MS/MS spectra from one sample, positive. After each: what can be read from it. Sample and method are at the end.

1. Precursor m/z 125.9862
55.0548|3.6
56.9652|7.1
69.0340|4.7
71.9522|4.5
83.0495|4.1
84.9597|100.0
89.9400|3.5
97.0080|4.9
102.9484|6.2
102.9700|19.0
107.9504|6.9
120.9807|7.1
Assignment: Probably not a sample metabolite as such: calcium adduct ion, CaC3H4NO2+. It comes off at 0.8 min.

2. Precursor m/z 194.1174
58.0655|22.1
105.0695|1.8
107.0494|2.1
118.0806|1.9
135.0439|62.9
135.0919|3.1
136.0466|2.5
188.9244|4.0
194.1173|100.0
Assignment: Mass differences fit C3H9N to 135.0439. [M]+ of C11H16NO2; best candidate, uncertain: (4-carboxyphenyl)methyl-trimethylazanium, C[N+](C)(C)Cc1ccc(C(=O)O)cc1. It comes off at 0.7 min.
Structure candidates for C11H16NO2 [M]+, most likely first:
(4-carboxyphenyl)methyl-trimethylazanium, C[N+](C)(C)Cc1ccc(C(=O)O)cc1 0.57
(3-carboxyphenyl)methyl-trimethylazanium, C[N+](C)(C)Cc1cccc(C(=O)O)c1 0.06
other 0.37

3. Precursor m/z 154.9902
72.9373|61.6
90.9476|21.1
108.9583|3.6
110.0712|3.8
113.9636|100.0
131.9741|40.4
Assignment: Likely inorganic or metal-containing ion. It comes off at 0.6 min.

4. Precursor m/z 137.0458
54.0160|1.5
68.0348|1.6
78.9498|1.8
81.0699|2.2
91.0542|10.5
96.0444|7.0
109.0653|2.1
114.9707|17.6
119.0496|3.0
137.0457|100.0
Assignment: The ion is C5H5N4O+. A better scan would help confirm this. It comes off at 0.6 min.

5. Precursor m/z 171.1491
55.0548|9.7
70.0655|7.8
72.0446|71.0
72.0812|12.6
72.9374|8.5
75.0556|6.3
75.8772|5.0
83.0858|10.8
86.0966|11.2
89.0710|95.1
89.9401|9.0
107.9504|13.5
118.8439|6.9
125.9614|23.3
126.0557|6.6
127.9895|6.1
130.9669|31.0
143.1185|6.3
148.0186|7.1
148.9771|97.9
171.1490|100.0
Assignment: Ion formula probably C9H19N2O+. It comes off at 0.6 min.

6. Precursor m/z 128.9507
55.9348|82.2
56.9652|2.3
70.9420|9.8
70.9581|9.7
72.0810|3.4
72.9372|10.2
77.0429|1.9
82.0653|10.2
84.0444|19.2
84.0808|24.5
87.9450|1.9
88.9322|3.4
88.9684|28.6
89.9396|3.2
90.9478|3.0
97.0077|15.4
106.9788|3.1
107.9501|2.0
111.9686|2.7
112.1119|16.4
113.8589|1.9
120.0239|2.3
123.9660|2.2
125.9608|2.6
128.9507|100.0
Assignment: Likely inorganic or metal-containing ion. It comes off at 0.6 min.

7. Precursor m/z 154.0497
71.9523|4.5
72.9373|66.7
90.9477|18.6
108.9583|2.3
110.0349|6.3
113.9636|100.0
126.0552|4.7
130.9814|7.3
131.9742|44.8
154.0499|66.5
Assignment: Likely inorganic or metal-containing ion. It comes off at 0.6 min.

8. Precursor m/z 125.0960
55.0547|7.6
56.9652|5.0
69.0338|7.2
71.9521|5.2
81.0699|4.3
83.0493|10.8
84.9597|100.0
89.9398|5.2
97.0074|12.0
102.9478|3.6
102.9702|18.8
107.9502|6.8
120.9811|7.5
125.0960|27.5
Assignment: Mass differences fit C3H6 to 83.0493. Ion formula probably C8H13O+. Some main peaks are unassigned, so the spectrum may be mixed. It comes off at 0.8 min.

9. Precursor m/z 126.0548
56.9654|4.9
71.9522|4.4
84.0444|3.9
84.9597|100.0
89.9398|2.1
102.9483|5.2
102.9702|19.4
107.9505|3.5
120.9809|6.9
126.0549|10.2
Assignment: The ion is C6H8NO2+. A better scan would help confirm this. Some main peaks are unassigned, so the spectrum may be mixed. It comes off at 0.7 min.

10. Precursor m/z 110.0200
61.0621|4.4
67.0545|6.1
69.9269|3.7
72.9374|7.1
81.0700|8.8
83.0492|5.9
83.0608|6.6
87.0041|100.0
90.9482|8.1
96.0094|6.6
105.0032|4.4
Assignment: Probably not a sample metabolite as such: magnesium adduct ion, MgC2H4N3O+. A better scan would help confirm this. It comes off at 0.6 min.

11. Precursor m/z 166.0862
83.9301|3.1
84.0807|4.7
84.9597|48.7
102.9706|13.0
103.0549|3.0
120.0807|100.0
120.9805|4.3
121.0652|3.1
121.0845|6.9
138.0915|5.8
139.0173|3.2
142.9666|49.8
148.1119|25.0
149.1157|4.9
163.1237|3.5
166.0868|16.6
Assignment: Mass differences fit CH2O2 to 120.0807. Likely Phenylalanine, NC(Cc1ccccc1)C(=O)O (C9H11NO2, [M+H]+). Some main peaks are unassigned, so the spectrum may be mixed. It comes off at 0.7 min.

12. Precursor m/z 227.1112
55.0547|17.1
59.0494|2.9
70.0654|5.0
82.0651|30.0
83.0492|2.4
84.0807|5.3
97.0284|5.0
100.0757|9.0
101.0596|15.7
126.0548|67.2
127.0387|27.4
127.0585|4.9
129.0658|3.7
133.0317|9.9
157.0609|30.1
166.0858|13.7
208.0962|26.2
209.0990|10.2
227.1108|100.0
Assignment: The ion is C11H16NO4+. What was isolated is the M+1 isotope of that ion. It comes off at 0.6 min.

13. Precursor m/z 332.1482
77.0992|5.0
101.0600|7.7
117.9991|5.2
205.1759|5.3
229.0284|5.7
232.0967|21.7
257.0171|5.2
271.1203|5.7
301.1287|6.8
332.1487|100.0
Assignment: C18H22NO5+; most likely C18H21NO5 as [M+H]+. No structure assigned. A better scan would help confirm this. It comes off at 0.6 min.

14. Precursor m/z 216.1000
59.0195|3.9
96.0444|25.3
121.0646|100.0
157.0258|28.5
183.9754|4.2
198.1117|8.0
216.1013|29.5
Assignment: Mass differences fit C3H9N to 157.0258. C13H14NO2+; most likely C13H13NO2 as [M+H]+. No structure assigned. It comes off at 0.7 min.

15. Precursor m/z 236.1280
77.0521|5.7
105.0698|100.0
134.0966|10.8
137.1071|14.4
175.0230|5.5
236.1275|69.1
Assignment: Assigned ions: 134.0966 C9H12N+, 105.0698 C8H9+. C13H18NO3+; most likely C13H17NO3 as [M+H]+. No structure assigned. It comes off at 0.8 min.
Structure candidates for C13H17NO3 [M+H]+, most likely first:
Leccinine A, CCOC(=O)CN(C=O)CCc1ccccc1 0.11
methyl 2-[acetyl(2-phenylethyl)amino]acetate, COC(=O)CN(CCc1ccccc1)C(C)=O 0.07
5-oxo-5-(2-phenylethylamino)pentanoic acid, O=C(O)CCCC(=O)NCCc1ccccc1 0.04
other 0.78

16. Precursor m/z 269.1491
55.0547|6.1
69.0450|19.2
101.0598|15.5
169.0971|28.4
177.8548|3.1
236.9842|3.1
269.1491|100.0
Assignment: Ion formula probably C13H21N2O4+. Another ion of the same compound would help confirm this. It comes off at 0.6 min.

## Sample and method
Source: Rattus norvegicus
Mass spectrometer: Q Exactive
Study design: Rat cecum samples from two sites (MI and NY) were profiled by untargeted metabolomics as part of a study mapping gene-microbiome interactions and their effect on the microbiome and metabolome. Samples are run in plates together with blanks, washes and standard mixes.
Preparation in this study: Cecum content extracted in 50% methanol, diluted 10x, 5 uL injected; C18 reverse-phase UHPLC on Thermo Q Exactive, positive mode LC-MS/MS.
Sample metadata: method: C18 reverse phase, positive mode, Q Exactive; material: cecum; extract: 50% MeOH; setting: site MI
Project: CMI - SEED - Cecum Metabolomics
